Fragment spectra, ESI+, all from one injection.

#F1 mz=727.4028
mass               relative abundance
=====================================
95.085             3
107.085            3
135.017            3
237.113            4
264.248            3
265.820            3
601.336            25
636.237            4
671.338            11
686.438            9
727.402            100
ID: Tentative composition C39H60NaO11+. RT 649 s.

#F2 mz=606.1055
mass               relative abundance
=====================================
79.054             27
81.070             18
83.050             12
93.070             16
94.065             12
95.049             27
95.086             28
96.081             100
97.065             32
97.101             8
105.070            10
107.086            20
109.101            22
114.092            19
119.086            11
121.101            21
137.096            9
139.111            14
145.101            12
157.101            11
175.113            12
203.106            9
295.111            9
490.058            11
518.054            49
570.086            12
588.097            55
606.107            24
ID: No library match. Tentative formulas, best first: C19H29NO19P+, score 0.41. By mass alone: 114.092 C6H12NO+, 109.101 C8H13+, 107.086 C8H11+, 97.065 C6H9O+, 96.081 C6H10N+, 95.086 C7H11+, 95.049 C6H7O+, 79.054 C6H7+. RT 577 s.

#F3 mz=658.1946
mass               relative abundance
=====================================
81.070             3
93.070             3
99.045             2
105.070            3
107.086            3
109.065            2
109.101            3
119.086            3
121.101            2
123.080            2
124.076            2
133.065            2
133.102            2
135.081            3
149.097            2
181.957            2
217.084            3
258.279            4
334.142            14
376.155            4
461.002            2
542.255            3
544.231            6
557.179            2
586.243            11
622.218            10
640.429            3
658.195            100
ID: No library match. Formula: undetermined. Precursor loses HCl to 622.218. By mass alone: 135.081 C9H11O+, 123.080 C8H11O+, 119.086 C9H11+, 109.101 C8H13+, 107.086 C8H11+, 105.070 C8H9+, 93.070 C7H9+, 81.070 C6H9+. RT 584 s.

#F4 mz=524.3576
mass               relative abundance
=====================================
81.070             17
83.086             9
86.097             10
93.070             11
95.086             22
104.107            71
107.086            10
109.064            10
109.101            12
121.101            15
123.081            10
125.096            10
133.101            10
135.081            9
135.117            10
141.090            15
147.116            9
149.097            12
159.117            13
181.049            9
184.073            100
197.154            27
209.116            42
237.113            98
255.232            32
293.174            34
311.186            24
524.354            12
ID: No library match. Formula: undetermined. By mass alone: 159.117 C12H15+, 125.096 C8H13O+, 123.081 C8H11O+, 109.101 C8H13+, 104.107 C5H14NO+, 95.086 C7H11+, 93.070 C7H9+, 81.070 C6H9+. Possible markers: 104.107 (choline). RT 659 s.

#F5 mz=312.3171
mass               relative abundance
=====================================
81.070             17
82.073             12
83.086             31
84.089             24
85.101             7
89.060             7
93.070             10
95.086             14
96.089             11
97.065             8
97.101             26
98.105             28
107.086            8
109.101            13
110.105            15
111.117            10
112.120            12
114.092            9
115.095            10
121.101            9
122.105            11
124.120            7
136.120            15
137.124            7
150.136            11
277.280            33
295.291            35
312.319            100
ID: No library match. Formula: undetermined. Precursor loses NH3 to 295.291, H2O + NH3 to 277.280. By mass alone: 111.117 C8H15+, 109.101 C8H13+, 107.086 C8H11+, 97.101 C7H13+, 95.086 C7H11+, 93.070 C7H9+, 83.086 C6H11+, 81.070 C6H9+. RT 706 s.

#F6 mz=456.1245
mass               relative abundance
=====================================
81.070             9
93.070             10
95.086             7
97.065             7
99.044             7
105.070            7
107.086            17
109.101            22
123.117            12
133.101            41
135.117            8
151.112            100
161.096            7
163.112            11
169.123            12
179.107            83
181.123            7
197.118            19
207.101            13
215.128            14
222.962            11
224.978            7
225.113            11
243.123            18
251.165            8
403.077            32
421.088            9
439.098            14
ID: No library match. Tentative formulas, best first: C18H22N3O11+, score 0.89; C21H27ClNO6S+, score 0.09. If right, neutral C18H21N3O11, [M+H]+. Precursor loses NH3 to 439.098. By mass alone: 169.123 C10H17O2+, 163.112 C11H15O+, 151.112 C10H15O+, 123.117 C9H15+, 109.101 C8H13+, 107.086 C8H11+, 93.070 C7H9+, 81.070 C6H9+. RT 542 s.

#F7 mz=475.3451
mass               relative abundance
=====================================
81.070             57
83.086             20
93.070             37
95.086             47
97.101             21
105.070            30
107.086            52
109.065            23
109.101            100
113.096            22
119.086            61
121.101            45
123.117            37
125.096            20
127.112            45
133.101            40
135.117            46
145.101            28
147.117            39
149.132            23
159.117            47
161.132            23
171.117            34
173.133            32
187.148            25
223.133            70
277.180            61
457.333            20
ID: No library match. Tentative formulas, best first: C26H51O5S+, score 0.61. If right, neutral C26H50O5S, [M+H]+. By mass alone: 159.117 C12H15+, 135.117 C10H15+, 127.112 C8H15O+, 119.086 C9H11+, 109.101 C8H13+, 107.086 C8H11+, 95.086 C7H11+, 81.070 C6H9+. RT 650 s.

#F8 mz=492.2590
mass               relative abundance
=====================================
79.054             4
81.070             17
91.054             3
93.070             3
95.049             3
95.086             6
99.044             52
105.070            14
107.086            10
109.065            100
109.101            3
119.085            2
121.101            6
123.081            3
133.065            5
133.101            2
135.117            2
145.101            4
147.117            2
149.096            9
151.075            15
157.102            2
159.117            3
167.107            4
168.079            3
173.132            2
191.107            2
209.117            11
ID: Tentative composition C26H38NO8+. RT 611 s.

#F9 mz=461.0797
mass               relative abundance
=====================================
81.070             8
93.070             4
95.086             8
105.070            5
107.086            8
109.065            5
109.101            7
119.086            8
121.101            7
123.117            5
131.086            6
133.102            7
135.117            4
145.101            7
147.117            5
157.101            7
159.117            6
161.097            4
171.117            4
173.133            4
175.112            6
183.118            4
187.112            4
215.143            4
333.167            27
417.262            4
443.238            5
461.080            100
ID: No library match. Formula: undetermined. By mass alone: 159.117 C12H15+, 157.101 C12H13+, 131.086 C10H11+, 119.086 C9H11+, 109.101 C8H13+, 107.086 C8H11+, 95.086 C7H11+, 81.070 C6H9+. RT 547 s.

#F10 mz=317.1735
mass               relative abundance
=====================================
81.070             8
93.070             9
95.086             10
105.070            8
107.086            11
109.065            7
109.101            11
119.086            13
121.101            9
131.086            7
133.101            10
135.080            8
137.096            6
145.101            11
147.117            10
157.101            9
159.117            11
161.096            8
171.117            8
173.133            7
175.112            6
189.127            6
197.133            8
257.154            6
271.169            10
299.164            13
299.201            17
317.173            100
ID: The ion is C19H25O4+. RT 559 s.

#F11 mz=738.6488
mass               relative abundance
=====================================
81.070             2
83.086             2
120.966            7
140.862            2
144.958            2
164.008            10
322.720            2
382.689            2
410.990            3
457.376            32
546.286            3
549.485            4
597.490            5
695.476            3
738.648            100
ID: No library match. Formula: undetermined. By mass alone: 83.086 C6H11+, 81.070 C6H9+. RT 785 s.

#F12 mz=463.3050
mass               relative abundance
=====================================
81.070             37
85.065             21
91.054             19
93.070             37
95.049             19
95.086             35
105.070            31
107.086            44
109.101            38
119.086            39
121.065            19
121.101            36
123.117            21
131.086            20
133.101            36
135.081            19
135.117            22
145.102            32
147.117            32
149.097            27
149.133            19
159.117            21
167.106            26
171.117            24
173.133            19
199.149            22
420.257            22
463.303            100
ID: The ion is C27H43O6+. A better scan would help confirm this. RT 621 s.

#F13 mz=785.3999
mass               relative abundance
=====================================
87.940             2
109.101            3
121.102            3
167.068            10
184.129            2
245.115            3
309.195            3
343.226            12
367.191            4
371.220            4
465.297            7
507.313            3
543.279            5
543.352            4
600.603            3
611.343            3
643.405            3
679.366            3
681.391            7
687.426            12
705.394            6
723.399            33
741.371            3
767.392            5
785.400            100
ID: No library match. Formula: undetermined. Precursor loses H2O to 767.392. By mass alone: 109.101 C8H13+. RT 657 s.

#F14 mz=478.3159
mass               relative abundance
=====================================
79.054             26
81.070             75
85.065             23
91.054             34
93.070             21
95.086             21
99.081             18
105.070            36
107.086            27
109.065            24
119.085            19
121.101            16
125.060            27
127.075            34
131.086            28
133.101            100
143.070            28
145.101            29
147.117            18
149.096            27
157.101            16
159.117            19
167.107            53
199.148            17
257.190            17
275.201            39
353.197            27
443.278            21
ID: C27H44NO6+; most likely C27H40O6 as [M+NH4]+. No structure assigned. RT 624 s.

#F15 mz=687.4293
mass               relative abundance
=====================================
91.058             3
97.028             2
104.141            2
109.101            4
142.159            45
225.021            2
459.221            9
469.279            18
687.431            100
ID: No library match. Formula: undetermined. By mass alone: 142.159 C9H20N+, 109.101 C8H13+, 97.028 C5H5O2+. RT 669 s.

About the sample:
Source given for the study: environmental samples
Instrument: Q Exactive
This injection: method: C18 reverse phase, Q Exactive, positive ESI; extract: solid phase extraction (PPL), methanol; material: dissolved organic matter from seawater (PPL extract)
Data set: Lab ETNP 2017 and 2018
